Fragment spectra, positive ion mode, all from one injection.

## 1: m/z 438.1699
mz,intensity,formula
136.0760,19,C8H10NO+
148.0760,17,C9H10NO+
166.0866,16,C9H12NO2+
194.0816,100,C10H12NO3+
271.1445,7,C16H19N2O2+
289.1551,10,C16H21N2O3+
299.1390,6,C17H19N2O3+
317.1499,11,C17H21N2O4+
392.1664,8,
438.1687,29,C20H28N3O6S+ precursor
Call: C20H28N3O6S+; most likely C20H27N3O6S as [M+H]+. No structure assigned. Observed at 4.0 min.

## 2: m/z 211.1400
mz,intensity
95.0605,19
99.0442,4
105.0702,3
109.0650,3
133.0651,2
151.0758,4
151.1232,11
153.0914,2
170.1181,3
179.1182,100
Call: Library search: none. Formula: undetermined. Observed at 4.0 min.

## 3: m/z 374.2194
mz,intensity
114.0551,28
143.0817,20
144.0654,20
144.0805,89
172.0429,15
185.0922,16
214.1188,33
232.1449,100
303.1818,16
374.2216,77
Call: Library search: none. Formula: undetermined. Small ions: 144.0654 C6H10NO3+, 143.0817 C6H11N2O2+, 114.0551 C5H8NO2+. Observed at 4.0 min.

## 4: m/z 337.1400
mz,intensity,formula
107.0494,100,C7H7O+
108.0527,50,
119.0494,25,C8H7O+
120.0527,14,
213.0908,39,C14H13O2+
214.0948,74,C9H14N2O4+•
287.1390,34,
305.1131,17,C15H17N2O5+ (CH4O lost)
319.1249,13,
337.1373,25,C16H21N2O6+ precursor
Call: Ion formula probably C16H21N2O6+. Observed at 4.1 min.

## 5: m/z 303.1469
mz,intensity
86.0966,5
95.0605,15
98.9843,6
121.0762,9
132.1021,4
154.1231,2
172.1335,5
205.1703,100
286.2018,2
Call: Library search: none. Formula candidates: C13H24N2O4P+, score 0.19. Losses from the precursor: H3PO4 to 205.1703. Small ions: 172.1335 C9H18NO2+, 121.0762 C7H9N2+, 95.0605 C5H7N2+. Observed at 4.1 min.

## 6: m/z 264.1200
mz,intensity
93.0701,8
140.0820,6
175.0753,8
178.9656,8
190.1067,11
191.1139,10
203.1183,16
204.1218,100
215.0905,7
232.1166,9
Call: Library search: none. Formula: undetermined. Small ions: 140.0820 C6H10N3O+, 93.0701 C7H9+. Observed at 4.2 min.

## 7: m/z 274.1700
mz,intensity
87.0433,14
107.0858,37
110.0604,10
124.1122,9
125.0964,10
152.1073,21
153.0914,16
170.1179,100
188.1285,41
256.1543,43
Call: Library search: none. Formula: undetermined. Small ions: 152.1073 C9H14NO+, 125.0964 C8H13O+, 124.1122 C8H14N+, 110.0604 C6H8NO+, 107.0858 C8H11+. Observed at 3.9 min.

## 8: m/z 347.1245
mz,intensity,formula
174.1494,12,
226.0868,20,C14H12NO2+
231.1860,16,
241.0981,23,C14H13N2O2+
249.1964,25,
269.0931,16,C15H13N2O3+ (C2H6O3 lost)
287.1032,29,C15H15N2O4+ (C2H4O2 lost)
301.1182,29,C16H17N2O4+ (CH2O2 lost)
329.1132,12,C17H17N2O5+ (H2O lost)
347.1241,100,C17H19N2O6+ precursor
Call: C17H19N2O6+; most likely C17H18N2O6 as [M+H]+. No structure assigned. Observed at 4.1 min.

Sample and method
Source given for the study: environmental samples
MS platform: Q Exactive
Setting: coral reef, Moorea
Material: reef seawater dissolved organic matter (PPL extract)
Extract: solid-phase extraction (PPL)
Dataset: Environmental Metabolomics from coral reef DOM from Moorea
